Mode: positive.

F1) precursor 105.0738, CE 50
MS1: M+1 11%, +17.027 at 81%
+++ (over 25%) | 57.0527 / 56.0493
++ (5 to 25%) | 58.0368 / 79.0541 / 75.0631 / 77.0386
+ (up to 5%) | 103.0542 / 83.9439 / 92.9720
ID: Composition C4H10NO2+; not identified further. The selected precursor is its M+1 isotope peak. Eluted at 9.1 min.

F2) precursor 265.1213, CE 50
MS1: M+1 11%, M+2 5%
+++ (over 25%) | 72.0806 [C4H10N+] / 166.0531 [C5H12NO3S+] / 74.0235 [C2H4NO2+] / 130.0497 [C5H8NO3+]
++ (5 to 25%) | 56.0494 [C3H6N+] / 84.0443 [C4H6NO+] / 75.0262 / 55.0541 [C4H7+] / 201.1230 [C9H17N2O3+] / 149.0265 [C5H9O3S+] / 102.0546 [C4H8NO2+]
+ (up to 5%) | 166.0861 / 265.1204 [precursor] / 120.0807 / 110.0714 / 74.0599
ID: Tentatively CC(C)C(N)C(=O)NC(CC[S+](C)[O-])C(=O)O or a related isomer (C10H20N2O4S, [M+H]+). Class: Carboxylic acids and derivatives. Confidence 0.65. Eluted at 9.1 min.
Possible structures for C10H20N2O4S [M+H]+ (probability): CC(C)C(N)C(=O)NC(CC[S+](C)[O-])C(=O)O, p=65%; something else, p=35%

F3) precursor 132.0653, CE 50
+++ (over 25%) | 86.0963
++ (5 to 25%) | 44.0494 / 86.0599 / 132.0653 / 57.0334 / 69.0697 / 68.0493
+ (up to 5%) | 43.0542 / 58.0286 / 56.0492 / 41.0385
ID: Composition C5H10NO3+; not identified further. Some main peaks are unassigned, so the spectrum may be mixed. The spectrum may be mixed. Eluted at 9.1 min.

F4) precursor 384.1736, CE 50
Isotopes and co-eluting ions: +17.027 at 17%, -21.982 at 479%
+++ (over 25%) | 70.0649 [C4H8N+] / 384.1730 [precursor] / 271.0899 [C9H16N2NaO6+] / 340.1477 [C13H23N3NaO6+]
++ (5 to 25%) | 211.1059 [C8H16N2NaO3+] / 110.0713 [C5H8N3+] / 227.0646 / 152.0313 [C5H7NNaO3+] / 170.0420 [C5H9NNaO4+] / 209.1254 [C9H18N2NaO2+] / 255.1287 / 84.0504 / 262.1600 / 156.0758
ID: Tentatively Thr-Ile-Glu, CCC(C)C(NC(=O)C(N)C(C)O)C(=O)NC(CCC(=O)O)C(=O)O or a related isomer (C15H27N3O7, [M+Na]+). Confidence 0.51. Eluted at 9.1 min.

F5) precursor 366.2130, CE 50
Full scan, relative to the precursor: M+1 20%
+++ (over 25%) | 70.0650 [C4H8N+] / 110.0711 [C5H8N3+] / 156.0766 [C6H10N3O2+]
++ (5 to 25%) | 74.0235 [C2H4NO2+] / 173.1283 [C8H17N2O2+] / 166.0526 [C11H6N2+•] / 72.0807 [C4H10N+] / 56.0494 [C3H6N+] / 183.1488 [C10H19N2O+] / 86.0963 [C5H12N+] / 74.0599 [C3H8NO+] / 101.0709 [C4H9N2O+] / 75.0260 / 95.0600 [C5H7N2+] / 149.0268 / 269.1608 [C12H21N4O3+] / 128.1067 [C7H14NO+]
+ (up to 5%) | 84.0442 [C4H6NO+] / 83.0602 [C4H7N2+] / 102.0551 / 93.0450 / 201.1239 / 251.1501 / 55.0543 / 265.1223 / 130.0501 / 279.1454
ID: Tentatively CCC(C)C(NC(=O)C1CCCN1)C(=O)NC(Cc1cnc[nH]1)C(=O)O or a related isomer (C17H27N5O4, [M+H]+). Confidence 0.51. Eluted at 9.1 min.
Possible structures for C17H27N5O4 [M+H]+ (probability): CCC(C)C(NC(=O)C1CCCN1)C(=O)NC(Cc1cnc[nH]1)C(=O)O, p=18%; CC(C)CC(NC(=O)C1CCCN1)C(=O)NC(Cc1cnc[nH]1)C(=O)O, p=8%; something else, p=74%

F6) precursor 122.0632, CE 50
+++ (over 25%) | 56.0494 [C3H6N+] / 104.0705 / 57.0334 [C3H5O+]
++ (5 to 25%) | 87.0435 / 74.0599 [C3H8NO+]
+ (up to 5%) | 41.0385 / 69.0333 / 119.0358 / 104.9259
ID: Tentative composition C4H12NOS+. Another ion of the same compound would help confirm this. Confidence 0.85. The spectrum may be mixed. Eluted at 9.1 min.

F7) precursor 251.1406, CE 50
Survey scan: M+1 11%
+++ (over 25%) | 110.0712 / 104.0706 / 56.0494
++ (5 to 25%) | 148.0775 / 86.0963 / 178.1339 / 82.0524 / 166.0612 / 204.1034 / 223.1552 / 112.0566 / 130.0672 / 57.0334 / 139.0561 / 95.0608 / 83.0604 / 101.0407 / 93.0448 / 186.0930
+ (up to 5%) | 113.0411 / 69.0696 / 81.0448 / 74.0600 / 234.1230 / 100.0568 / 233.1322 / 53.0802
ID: By mass alone: 104.0706 C4H10NO2+, 93.0448 C5H5N2+, 86.0963 C5H12N+, 83.0604 C4H7N2+, 57.0334 C3H5O+, 56.0494 C3H6N+. Eluted at 9.1 min.

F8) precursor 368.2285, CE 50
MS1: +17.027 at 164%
+++ (over 25%) | 110.0711 [C5H8N3+] / 156.0765 [C6H10N3O2+] / 86.0963 [C5H12N+] / 72.0806 [C4H10N+]
++ (5 to 25%) | 70.0648 [C4H8N+] / 255.1463 / 185.1648 [C10H21N2O+] / 95.0604 [C5H7N2+]
+ (up to 5%) | 69.0698 [C5H9+] / 55.0542 [C4H7+] / 173.1282 / 83.0605 / 93.0448 / 74.0237 / 269.1596 / 266.2993 / 123.8645
ID: Ion C17H30N5O4+, likely [M+H]+ of C17H29N5O4; structure open. Class: Polypeptides. Confidence 1.00. Eluted at 9.1 min.
Possible structures for C17H29N5O4 [M+H]+ (probability): CCC(C)C(N)C(=O)NC(C(=O)NC(Cc1cnc[nH]1)C(=O)O)C(C)C, p=30%; CC(C)CC(N)C(=O)NC(C(=O)NC(Cc1cnc[nH]1)C(=O)O)C(C)C, p=3%; something else, p=67%

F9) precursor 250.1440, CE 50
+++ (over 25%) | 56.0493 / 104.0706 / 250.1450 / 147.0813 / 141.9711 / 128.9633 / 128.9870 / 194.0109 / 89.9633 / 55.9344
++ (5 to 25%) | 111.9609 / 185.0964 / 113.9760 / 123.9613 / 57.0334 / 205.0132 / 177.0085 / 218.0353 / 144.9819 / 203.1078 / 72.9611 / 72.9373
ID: By mass alone: 104.0706 C4H10NO2+, 57.0334 C3H5O+, 56.0493 C3H6N+. Eluted at 9.1 min.

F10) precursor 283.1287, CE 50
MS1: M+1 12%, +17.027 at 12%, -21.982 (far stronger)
+++ (over 25%) | 74.0599 [C3H8NO+] / 110.0711 / 136.0754 [C8H10NO+] / 56.0493 [C3H6N+]
++ (5 to 25%) | 182.0802 [C9H12NO3+] / 165.0543 [C9H9O3+] / 156.0768 / 95.0604 [C5H7N2+] / 170.0420 / 119.0491 [C8H7O+] / 123.0439 [C7H7O2+] / 283.1258 [precursor] / 91.0541 [C7H7+] / 138.1021 / 193.1078 / 239.1137 / 84.0444 [C4H6NO+] / 147.0442 [C9H7O2+] / 58.0651 [C3H8N+] / 178.0608
+ (up to 5%) | 57.0335 [C3H5O+] / 82.0650 / 83.0602 / 152.0318 / 70.0650 / 81.0445 / 113.0700 / 170.0918 / 221.1038 / 196.0712
ID: [M+H]+ of C13H18N2O5; probably Thr-Tyr, CC(O)C(N)C(=O)NC(Cc1ccc(O)cc1)C(=O)O or a near isomer. Class: Carboxylic acids and derivatives. Confidence 0.74. Eluted at 9.1 min.
Possible structures for C13H18N2O5 [M+H]+ (probability): Thr-Tyr, CC(O)C(N)C(=O)NC(Cc1ccc(O)cc1)C(=O)O, p=74%; something else, p=26%

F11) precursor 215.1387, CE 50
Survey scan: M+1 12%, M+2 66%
+++ (over 25%) | 70.0650 [C4H8N+]
+ (up to 5%) | 72.0806 / 215.1389 [precursor] / 86.0961 / 116.0707
ID: [M+H]+ of C10H18N2O3; probably H-Pro-Val-OH, CC(C)C(NC(=O)C1CCCN1)C(=O)O or a near isomer. Class: Carboxylic acids and derivatives. Confidence 0.78. Eluted at 9.1 min.
Possible structures for C10H18N2O3 [M+H]+ (probability): H-Pro-Val-OH, CC(C)C(NC(=O)C1CCCN1)C(=O)O, p=78%; something else, p=22%

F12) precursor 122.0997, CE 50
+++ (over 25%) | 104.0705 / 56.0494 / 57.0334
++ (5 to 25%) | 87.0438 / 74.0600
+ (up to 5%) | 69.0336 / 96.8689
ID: No confident match or formula. The spectrum may be mixed. Eluted at 9.1 min.

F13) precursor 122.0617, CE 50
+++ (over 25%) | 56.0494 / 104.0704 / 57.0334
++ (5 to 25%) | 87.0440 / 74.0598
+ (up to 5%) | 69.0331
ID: By mass alone: 74.0598 C3H8NO+, 56.0494 C3H6N+. The spectrum may be mixed. Eluted at 9.1 min.

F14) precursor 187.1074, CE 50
+++ (over 25%) | 70.0650 [C4H8N+]
++ (5 to 25%) | 116.0705 [C5H10NO2+]
+ (up to 5%) | 187.1089 [precursor] / 44.0494
ID: Tentatively Alanyl-proline, CC(N)C(=O)N1CCCC1C(=O)O or a related isomer (C8H14N2O3, [M+H]+). Confidence 0.62. Eluted at 9.1 min.
Possible structures for C8H14N2O3 [M+H]+ (probability): Alanyl-proline, CC(N)C(=O)N1CCCC1C(=O)O, p=62%; something else, p=38%

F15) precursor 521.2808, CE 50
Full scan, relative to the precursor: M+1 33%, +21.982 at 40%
+++ (over 25%) | 120.0810 [C8H10N+] / 129.1023 [C6H13N2O+] / 84.0810 [C5H10N+] / 298.2094 / 409.0167 / 183.8481 / 293.3131
ID: Tentatively Leu-Glu, CC(C)CC(N)C(=O)NC(CCC(=O)O)C(=O)O or a related isomer (C11H20N2O5, [2M+H]+). Another ion of the same compound would help confirm this. Confidence 0.65. Eluted at 9.1 min.

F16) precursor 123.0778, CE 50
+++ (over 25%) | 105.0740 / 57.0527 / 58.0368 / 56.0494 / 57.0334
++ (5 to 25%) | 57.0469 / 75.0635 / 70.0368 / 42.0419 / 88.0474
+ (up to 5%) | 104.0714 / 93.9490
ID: By mass alone: 57.0334 C3H5O+, 56.0494 C3H6N+. The spectrum may be mixed. Eluted at 9.1 min.

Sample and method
Acquired on: Thermo Orbitrap Exploris 240
Run type: pooled QC
Sample: material: Bacterial cells
Project: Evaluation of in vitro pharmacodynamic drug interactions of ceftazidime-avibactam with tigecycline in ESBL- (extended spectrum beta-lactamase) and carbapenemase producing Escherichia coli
